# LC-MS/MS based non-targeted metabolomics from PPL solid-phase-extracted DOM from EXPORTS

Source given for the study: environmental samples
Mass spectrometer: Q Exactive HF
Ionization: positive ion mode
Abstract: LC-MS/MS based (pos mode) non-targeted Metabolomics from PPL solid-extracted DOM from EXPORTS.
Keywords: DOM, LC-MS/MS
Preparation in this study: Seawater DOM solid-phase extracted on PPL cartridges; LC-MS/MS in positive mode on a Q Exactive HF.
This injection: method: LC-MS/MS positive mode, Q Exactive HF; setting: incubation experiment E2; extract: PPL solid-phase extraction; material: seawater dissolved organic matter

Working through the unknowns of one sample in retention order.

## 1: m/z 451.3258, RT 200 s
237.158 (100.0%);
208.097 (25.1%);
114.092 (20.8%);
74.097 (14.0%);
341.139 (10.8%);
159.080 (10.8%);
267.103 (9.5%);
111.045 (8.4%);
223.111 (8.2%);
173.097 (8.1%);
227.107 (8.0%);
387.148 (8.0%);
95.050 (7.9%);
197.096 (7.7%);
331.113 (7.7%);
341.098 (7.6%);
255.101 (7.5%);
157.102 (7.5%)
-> By mass alone: 157.102 C12H13+, 114.092 C6H12NO+, 95.050 C6H7O+, 74.097 C4H12N+. No confident formula. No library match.

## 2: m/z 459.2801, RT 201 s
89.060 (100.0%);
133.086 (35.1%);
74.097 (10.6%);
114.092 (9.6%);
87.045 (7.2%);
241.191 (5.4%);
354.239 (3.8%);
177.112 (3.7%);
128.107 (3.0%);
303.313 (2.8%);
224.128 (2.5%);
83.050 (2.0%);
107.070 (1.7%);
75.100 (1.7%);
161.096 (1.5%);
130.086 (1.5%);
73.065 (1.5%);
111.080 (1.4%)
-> Likely decaethylene glycol, OCCOCCOCCOCCOCCOCCOCCOCCOCCOCCO (C20H42O11, [M+H]+). Likely class: Organooxygen compounds. Estimated probability 0.88.
Possible structures for C20H42O11 [M+H]+ (probability): decaethylene glycol, OCCOCCOCCOCCOCCOCCOCCOCCOCCOCCO, p=88%; other, p=12%

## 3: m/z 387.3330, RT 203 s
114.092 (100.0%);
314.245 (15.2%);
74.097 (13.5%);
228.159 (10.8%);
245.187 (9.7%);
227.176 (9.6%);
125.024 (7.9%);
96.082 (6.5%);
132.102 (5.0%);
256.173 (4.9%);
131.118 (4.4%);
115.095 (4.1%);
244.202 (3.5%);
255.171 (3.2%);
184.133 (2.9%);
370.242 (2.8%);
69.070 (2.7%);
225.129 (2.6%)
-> By mass alone: 132.102 C6H14NO2+, 125.024 C6H5O3+, 114.092 C6H12NO+, 96.082 C6H10N+, 74.097 C4H12N+. Formula candidates: C20H43N4O3+ (76% of fragment height). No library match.
